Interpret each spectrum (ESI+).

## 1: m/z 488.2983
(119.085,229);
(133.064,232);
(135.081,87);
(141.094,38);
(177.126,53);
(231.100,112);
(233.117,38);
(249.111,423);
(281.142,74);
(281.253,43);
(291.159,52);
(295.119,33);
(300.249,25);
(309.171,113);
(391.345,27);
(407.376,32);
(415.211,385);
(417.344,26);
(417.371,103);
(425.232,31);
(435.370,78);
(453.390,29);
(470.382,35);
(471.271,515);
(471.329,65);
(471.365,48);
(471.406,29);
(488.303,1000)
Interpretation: Ion formula probably C28H42NO6+. RT 1.3 min.
Peak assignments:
- 488.303 = precursor
- 471.271 = C28H39O6+ loss of NH3
- 425.232 = C26H33O5+ loss of C2H9NO
- 415.211 = C24H31O6+ loss of C4H11N
- 295.119 = C15H19O6+ loss of C13H23N
- 291.159 = C17H23O4+ loss of C11H19NO2
- 281.142 = C18H19NO2+•
- 249.111 = C14H17O4+
- 233.117 = C14H17O3+
- 231.100 = C14H15O3+
- 135.081 = C9H11O+
- 133.064 = C9H9O+
- 119.085 = C9H11+

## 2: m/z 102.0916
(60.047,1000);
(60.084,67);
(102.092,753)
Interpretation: Ion formula probably C5H12NO+. RT 1.3 min.

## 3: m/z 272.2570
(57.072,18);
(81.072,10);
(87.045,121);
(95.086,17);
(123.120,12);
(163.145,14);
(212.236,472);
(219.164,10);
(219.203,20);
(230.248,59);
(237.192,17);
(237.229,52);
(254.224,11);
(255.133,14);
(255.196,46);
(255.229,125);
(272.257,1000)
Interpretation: Ion formula probably C16H34NO2+. The call may need more than this one scan. RT 1.3 min.
Peak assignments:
- 272.257 = precursor
- 230.248 = C14H32NO+ loss of C2H2O
- 212.236 = C14H30N+ loss of C2H4O2

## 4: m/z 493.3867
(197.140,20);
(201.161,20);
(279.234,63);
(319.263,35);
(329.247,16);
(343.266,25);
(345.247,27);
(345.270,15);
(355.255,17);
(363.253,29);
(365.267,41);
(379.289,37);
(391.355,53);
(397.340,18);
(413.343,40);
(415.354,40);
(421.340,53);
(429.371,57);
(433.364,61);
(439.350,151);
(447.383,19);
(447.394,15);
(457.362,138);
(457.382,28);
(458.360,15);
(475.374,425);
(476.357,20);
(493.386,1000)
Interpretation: C30H53O5+; most likely C30H52O5 as [M+H]+. No structure assigned. RT 1.3 min.
Candidates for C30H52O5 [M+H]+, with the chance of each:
- CC(CCC(O)C(C)(C)O)C1CCC2(C)C3=C(CC(O)C12C)C1(C)CC(O)C(O)C(C)(C)C1CC3: 0.10
- CC12CCC3C(C)(CO)C(O)CCC3(C)C1CCC1C(O)(CCC3C(C)(C)C(O)C(O)CC13C)C2: 0.03
- none of these: 0.87
Peak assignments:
- 493.386 = precursor
- 475.374 = C30H51O4+ loss of H2O
- 447.383 = C29H51O3+ loss of CH2O2
- 433.364 = C28H49O3+ loss of C2H4O2
- 429.371 = C29H49O2+ loss of CH2O2 + H2O
- 415.354 = C28H47O2+ loss of C2H6O3
- 413.343 = C28H45O2+ loss of C2H8O3
- 391.355 = C26H47O2+ loss of C4H6O3
- 365.267 = C22H37O4+ loss of C8H16O
- 363.253 = C22H35O4+ loss of C8H18O
- 319.263 = C21H35O2+ loss of C9H18O3

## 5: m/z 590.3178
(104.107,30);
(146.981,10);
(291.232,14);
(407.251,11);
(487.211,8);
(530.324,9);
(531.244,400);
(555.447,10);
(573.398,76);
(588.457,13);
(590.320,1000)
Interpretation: Likely the lipid LPC 22:6 (C30H50NO7P, [M+Na]+). RT 1.3 min.
Peak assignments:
- 590.320 = precursor
- 531.244 = C27H41NaO7P+ loss of C3H9N
- 104.107 = C5H14NO+

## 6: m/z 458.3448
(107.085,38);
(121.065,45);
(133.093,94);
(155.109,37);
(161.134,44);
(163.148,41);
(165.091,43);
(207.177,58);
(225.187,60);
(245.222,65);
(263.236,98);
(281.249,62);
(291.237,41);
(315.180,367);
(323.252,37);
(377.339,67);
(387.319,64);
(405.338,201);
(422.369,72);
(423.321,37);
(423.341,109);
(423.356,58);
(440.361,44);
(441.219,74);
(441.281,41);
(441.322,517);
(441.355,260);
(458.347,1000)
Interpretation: The ion is C25H48NO6+. A better scan would help confirm this. RT 1.5 min.

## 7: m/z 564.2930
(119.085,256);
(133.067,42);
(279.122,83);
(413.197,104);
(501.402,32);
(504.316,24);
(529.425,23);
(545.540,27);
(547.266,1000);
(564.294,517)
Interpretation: Ion formula probably C33H42NO7+. RT 1.5 min.
Peak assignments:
- 564.294 = precursor
- 547.266 = C33H39O7+ loss of NH3
- 413.197 = C24H29O6+ loss of C9H13NO
- 279.122 = C15H19O5+
- 119.085 = C9H11+

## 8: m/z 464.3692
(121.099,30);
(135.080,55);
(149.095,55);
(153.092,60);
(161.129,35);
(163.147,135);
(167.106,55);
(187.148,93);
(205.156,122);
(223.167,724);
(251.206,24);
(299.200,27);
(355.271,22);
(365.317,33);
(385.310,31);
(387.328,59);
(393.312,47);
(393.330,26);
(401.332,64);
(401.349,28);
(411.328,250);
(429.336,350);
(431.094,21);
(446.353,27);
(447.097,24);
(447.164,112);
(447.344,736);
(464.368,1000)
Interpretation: Precursor loses NH3 to 447.344. Tentative formulas, best first: C26H51NNaO4+, score 0.58; C28H50NO4+, score 0.28. If right, neutral C26H51NO4, [M+Na]+. Assuming C26H51NNaO4+: fragment formulas: 447.344 C26H48NaO4+, 205.156 C12H22NaO+, 187.148 C14H19+, 167.106 C10H15O2+, 163.147 C12H19+, 149.095 C10H13O+, 135.080 C9H11O+. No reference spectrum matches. RT 1.6 min.

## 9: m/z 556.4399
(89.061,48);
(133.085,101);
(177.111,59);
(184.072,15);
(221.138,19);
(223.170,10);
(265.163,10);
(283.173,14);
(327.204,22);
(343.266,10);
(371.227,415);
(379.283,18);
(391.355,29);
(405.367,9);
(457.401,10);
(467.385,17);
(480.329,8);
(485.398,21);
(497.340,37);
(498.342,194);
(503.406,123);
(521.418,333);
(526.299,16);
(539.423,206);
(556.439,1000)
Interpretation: [M+NH4]+ of C28H58O9; a weak lead is Octaethylene glycol monododecyl ether, CCCCCCCCCCCCOCCOCCOCCOCCOCCOCCOCCOCCO or something close to it. RT 1.6 min.

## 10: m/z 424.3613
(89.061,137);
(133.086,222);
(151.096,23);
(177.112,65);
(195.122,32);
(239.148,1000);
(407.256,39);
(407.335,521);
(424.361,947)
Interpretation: Likely Laureth-5, CCCCCCCCCCCCOCCOCCOCCOCCOCCO or a close isomer (C22H46O6, [M+NH4]+). RT 1.7 min.
Candidates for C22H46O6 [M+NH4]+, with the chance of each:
- Laureth-5, CCCCCCCCCCCCOCCOCCOCCOCCOCCO: 0.78
- CCCCCCCCCCC(C)OCCOCCOCCOCCOCCO: 0.04
- none of these: 0.18
Peak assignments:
- 424.361 = precursor
- 407.335 = C22H47O6+ loss of NH3
- 239.148 = C10H23O6+ loss of C12H27N

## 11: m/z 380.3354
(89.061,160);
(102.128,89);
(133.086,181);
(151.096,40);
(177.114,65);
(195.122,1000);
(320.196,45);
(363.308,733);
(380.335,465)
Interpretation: Likely 3,6,9,12-Tetraoxatetracosan-1-ol, CCCCCCCCCCCCOCCOCCOCCOCCO or a close isomer (C20H42O5, [M+NH4]+). Class: Organooxygen compounds. RT 1.8 min.
Candidates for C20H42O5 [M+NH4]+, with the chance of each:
- 3,6,9,12-Tetraoxatetracosan-1-ol, CCCCCCCCCCCCOCCOCCOCCOCCO: 0.79
- 2-[2-[2-[2-(3-methylundecoxy)ethoxy]ethoxy]ethoxy]ethanol, CCCCCCCCC(C)CCOCCOCCOCCOCCO: 0.04
- none of these: 0.17
Peak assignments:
- 380.335 = precursor
- 363.308 = C20H43O5+ loss of NH3
- 195.122 = C8H19O5+ loss of C12H27N

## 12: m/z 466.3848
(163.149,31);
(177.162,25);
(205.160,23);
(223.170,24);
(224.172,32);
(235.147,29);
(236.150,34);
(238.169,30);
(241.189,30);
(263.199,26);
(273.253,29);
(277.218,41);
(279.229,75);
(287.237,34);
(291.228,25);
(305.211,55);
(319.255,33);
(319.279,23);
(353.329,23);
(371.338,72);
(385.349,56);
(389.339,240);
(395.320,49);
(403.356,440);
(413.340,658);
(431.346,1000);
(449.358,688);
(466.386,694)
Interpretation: Ion formula probably C28H52NO4+. A better scan would help confirm this. RT 1.8 min.

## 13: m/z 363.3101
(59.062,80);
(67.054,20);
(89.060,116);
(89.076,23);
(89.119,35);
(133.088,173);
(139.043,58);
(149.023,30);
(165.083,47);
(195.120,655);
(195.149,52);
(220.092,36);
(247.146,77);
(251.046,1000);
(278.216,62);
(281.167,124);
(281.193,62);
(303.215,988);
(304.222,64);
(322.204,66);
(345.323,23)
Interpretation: Ion formula probably C20H43O5+. A better scan would help confirm this. Much of the strong signal is not assigned to this ion. RT 1.9 min.

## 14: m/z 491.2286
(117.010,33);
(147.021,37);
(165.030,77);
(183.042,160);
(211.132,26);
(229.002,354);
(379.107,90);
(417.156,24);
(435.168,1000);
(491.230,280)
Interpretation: Ion formula probably C23H41O7P2+. Class: Benzene and substituted derivatives. RT 1.9 min.
Peak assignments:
- 491.230 = precursor
- 435.168 = C19H33O7P2+ loss of C4H8
- 379.107 = C15H25O7P2+ loss of C8H16
- 229.002 = C5H11O6P2+
- 165.030 = C5H10O4P+

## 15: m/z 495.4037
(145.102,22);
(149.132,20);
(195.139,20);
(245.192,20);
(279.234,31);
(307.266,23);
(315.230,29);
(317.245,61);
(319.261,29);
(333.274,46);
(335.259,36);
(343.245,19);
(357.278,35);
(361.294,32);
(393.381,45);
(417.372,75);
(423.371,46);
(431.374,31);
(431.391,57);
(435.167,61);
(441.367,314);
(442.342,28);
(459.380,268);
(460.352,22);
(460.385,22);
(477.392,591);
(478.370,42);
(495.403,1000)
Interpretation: Ion formula probably C30H55O5+. A better scan would help confirm this. RT 1.9 min.
Peak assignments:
- 495.403 = precursor
- 477.392 = C30H53O4+ loss of H2O
- 459.380 = C30H51O3+ loss of 2 H2O
- 431.374 = C25H51O5+ loss of C5H4
- 417.372 = C28H49O2+ loss of C2H6O3
- 361.294 = C20H41O5+ loss of C10H14
- 335.259 = C21H35O3+ loss of C9H20O2
- 319.261 = C21H35O2+ loss of C9H20O3

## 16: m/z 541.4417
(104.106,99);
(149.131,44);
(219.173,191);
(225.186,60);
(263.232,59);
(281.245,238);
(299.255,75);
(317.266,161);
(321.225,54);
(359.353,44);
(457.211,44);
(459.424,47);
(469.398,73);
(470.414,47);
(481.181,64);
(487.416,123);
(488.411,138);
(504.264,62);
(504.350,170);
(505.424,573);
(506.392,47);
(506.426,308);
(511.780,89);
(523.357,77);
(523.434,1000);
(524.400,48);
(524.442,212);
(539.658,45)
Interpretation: Ion formula probably C32H61O6+. A better scan would help confirm this. RT 1.9 min.
Peak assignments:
- 523.434 = C32H59O5+ loss of H2O
- 505.424 = C32H57O4+ loss of 2 H2O
- 487.416 = C32H55O3+ loss of 3 H2O
- 359.353 = C22H47O3+ loss of C10H14O3
- 321.225 = C16H33O6+
- 317.266 = C18H37O4+
- 299.255 = C18H35O3+
- 225.186 = C14H25O2+
- 219.173 = C15H23O+

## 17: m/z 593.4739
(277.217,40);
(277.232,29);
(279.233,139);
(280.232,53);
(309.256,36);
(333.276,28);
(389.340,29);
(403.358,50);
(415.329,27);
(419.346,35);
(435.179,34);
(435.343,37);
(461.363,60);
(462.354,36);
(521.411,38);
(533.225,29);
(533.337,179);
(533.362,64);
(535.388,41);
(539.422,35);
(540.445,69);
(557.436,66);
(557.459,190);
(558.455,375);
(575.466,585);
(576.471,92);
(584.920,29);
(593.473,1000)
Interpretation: The ion is C36H65O6+. A better scan would help confirm this. RT 1.9 min.
Peak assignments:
- 593.473 = precursor
- 575.466 = C36H63O5+ loss of H2O
- 557.459 = C36H61O4+ loss of 2 H2O
- 461.363 = C29H49O4+ loss of C7H16O2
- 403.358 = C27H47O2+ loss of C9H18O4
- 389.340 = C26H45O2+
- 333.276 = C22H37O2+
- 309.256 = C23H33+
- 279.233 = C18H31O2+
- 277.217 = C18H29O2+

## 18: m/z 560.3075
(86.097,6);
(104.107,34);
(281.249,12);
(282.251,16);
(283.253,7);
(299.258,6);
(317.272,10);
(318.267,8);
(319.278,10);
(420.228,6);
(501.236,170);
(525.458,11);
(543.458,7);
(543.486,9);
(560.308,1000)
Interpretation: Likely the lipid LPC 18:1 (C26H52NO7P, [M+K]+). RT 1.9 min.
Peak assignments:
- 560.308 = precursor
- 501.236 = C23H43KO7P+ loss of C3H9N
- 281.249 = C18H33O2+
- 104.107 = C5H14NO+

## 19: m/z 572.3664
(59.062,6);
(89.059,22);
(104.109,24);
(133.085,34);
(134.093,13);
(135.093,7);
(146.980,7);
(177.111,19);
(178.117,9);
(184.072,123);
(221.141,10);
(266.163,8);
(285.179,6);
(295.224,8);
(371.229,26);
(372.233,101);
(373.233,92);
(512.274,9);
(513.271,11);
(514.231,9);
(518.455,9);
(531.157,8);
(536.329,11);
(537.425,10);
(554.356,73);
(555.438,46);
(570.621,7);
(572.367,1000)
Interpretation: C30H55NO7P+; most likely C30H54NO7P as [M+H]+. No structure assigned. RT 1.9 min.
Peak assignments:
- 572.367 = precursor
- 554.356 = C30H53NO6P+ loss of H2O
- 373.233 = C16H38O7P+ loss of C14H17N
- 184.072 = C5H15NO4P+

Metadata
Sample origin: Homo sapiens
Clinical group: fatty liver disease (NAFLD)
Method: positive mode QTOF
Treatment: subcutaneous leptin
Time: 12 months
Material: serum
Study: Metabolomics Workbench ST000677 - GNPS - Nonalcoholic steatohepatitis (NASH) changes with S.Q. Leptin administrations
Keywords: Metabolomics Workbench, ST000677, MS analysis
